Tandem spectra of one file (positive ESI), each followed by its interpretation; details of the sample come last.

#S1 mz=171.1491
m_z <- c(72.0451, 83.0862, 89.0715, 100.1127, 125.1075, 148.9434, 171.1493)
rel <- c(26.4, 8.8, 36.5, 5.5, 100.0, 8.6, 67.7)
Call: Ion formula probably C9H19N2O+. The call may need more than this one scan. The spectrum may be mixed. Eluted at 937 s. CE 35.
Annotated peaks: 72.0451 C3H6NO+ (loss of C6H13N); 83.0862 C6H11+ (loss of C3H8N2O); 89.0715 C3H9N2O+ (loss of C6H10); 100.1127 C6H14N+ (loss of C3H5NO); 125.1075 C7H13N2+ (loss of C2H6O); 171.1493 precursor
Chance of each structure for C9H18N2O [M+H]+: 3-Cyclohexyl-1,1-dimethylurea, CN(C)C(=O)NC1CCCCC1 0.11; something else 0.89

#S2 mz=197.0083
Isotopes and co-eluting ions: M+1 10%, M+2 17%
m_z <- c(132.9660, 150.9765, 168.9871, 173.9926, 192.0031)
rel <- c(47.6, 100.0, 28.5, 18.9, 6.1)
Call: Reads as inorganic or metal-containing ion. Eluted at 941 s. CE 35.

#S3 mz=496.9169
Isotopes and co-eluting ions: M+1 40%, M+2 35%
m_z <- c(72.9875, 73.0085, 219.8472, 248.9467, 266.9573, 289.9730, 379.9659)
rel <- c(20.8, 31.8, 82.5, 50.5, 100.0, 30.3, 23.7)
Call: Reads as inorganic or metal-containing ion. Eluted at 935 s. CE 35.

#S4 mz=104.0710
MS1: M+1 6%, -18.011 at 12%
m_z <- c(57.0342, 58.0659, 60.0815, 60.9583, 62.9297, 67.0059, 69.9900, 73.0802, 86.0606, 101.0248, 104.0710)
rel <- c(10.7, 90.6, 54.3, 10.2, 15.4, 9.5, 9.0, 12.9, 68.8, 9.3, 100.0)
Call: Likely 3-aminoisobutanoic acid, CC(CN)C(=O)O (C4H9NO2, [M+H]+). Eluted at 931 s. CE 35.
Annotated peaks: 57.0342 C3H5O+ (loss of CH5NO); 58.0659 C3H8N+ (loss of CH2O2); 60.0815 C3H10N+ (loss of CO2); 86.0606 C4H8NO+ (loss of H2O); 104.0710 precursor
Chance of each structure for C4H9NO2 [M+H]+: 3-aminoisobutanoic acid, CC(CN)C(=O)O 0.70; something else 0.30

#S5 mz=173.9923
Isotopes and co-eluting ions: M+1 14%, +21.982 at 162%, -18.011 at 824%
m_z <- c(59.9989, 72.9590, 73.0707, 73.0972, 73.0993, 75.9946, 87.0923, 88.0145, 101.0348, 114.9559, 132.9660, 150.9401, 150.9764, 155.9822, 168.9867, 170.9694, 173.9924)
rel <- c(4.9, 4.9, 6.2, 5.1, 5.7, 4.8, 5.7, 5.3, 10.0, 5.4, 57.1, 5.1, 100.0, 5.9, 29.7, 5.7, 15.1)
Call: Reads as inorganic or metal-containing ion. Eluted at 935 s. CE 35.

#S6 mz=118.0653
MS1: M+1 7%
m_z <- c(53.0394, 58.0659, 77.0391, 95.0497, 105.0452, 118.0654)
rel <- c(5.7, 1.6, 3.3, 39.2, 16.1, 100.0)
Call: Ion formula probably C8H8N+. Eluted at 940 s. CE 35.

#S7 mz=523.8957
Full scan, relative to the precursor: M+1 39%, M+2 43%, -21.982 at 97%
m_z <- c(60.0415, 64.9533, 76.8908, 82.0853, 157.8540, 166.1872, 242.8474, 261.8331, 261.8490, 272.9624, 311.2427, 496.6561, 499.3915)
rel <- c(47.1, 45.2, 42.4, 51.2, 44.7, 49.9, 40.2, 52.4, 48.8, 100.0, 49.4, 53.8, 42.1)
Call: Reads as inorganic or metal-containing ion. Eluted at 936 s. CE 35.

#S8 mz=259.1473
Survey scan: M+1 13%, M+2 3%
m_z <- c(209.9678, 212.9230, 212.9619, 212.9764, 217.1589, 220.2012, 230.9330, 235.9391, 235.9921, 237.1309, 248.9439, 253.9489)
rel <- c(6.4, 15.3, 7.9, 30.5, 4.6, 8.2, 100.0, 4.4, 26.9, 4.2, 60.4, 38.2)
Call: Reads as inorganic or metal-containing ion. Eluted at 936 s. CE 35.

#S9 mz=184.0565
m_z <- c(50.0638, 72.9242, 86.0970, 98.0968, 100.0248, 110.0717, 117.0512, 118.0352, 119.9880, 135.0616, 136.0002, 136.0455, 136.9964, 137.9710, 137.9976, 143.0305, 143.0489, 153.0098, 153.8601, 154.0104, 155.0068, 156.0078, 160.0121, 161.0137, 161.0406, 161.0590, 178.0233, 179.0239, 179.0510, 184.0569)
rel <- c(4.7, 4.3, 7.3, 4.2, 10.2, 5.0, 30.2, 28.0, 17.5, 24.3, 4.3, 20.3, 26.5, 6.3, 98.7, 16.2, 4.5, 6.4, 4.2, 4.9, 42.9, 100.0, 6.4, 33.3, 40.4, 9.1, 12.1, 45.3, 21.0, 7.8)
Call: Formula: undetermined. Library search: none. The spectrum may be mixed. Eluted at 939 s. CE 35.

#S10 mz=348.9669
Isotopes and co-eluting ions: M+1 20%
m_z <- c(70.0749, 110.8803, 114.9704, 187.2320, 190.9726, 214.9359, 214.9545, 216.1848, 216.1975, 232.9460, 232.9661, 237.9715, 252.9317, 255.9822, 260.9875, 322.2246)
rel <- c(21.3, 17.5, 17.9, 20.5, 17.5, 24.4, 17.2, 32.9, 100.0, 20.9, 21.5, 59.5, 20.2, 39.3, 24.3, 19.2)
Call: Reads as inorganic or metal-containing ion. Eluted at 940 s. CE 35.

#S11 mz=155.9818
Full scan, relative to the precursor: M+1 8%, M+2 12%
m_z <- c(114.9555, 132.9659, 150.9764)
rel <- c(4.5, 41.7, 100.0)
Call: Reads as inorganic or metal-containing ion. Eluted at 941 s. CE 35.

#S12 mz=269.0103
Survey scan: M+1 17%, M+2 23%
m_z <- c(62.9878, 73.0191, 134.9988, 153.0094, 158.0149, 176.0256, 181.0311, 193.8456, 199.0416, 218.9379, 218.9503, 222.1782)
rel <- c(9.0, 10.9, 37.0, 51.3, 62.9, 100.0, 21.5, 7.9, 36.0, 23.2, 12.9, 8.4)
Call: Reads as metal adduct ion. Eluted at 941 s. CE 35.

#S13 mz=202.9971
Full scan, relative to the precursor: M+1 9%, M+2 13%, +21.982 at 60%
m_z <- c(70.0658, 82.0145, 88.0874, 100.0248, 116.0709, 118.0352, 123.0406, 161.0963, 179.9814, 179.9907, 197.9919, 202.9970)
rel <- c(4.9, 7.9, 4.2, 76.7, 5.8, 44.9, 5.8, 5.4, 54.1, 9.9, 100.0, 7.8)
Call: Probably not a sample metabolite as such: magnesium adduct ion, MgC4H7N2O4S+. Eluted at 938 s. CE 35.

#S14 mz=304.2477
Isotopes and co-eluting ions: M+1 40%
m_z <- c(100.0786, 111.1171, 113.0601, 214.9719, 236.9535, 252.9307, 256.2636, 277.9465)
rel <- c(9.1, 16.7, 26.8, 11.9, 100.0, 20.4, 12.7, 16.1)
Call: By mass alone: 111.1171 C8H15+. Formula: undetermined. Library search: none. Eluted at 933 s. CE 35.

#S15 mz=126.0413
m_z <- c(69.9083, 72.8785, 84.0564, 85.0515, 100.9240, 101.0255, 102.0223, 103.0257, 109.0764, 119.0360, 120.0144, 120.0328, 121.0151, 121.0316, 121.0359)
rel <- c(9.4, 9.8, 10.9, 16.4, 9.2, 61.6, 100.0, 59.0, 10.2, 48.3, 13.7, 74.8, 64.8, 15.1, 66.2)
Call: Formula: undetermined. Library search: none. Eluted at 932 s. CE 35.

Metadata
MS platform: Q Exactive
Study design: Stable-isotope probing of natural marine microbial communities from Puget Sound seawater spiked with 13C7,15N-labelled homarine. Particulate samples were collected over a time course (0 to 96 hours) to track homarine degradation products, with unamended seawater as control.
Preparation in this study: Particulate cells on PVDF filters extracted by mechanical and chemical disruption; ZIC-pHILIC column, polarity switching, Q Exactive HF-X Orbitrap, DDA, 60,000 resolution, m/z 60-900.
This injection: treatment: 13C7,15N-labelled homarine; setting: Puget Sound seawater, 8 m depth, summer; method: HILIC positive mode DDA; time: 0 hours; dose: 90 nM; latitude and longitude as deposited: 48.15 N, 123.01 W; material: marine particulate matter on filter
Title: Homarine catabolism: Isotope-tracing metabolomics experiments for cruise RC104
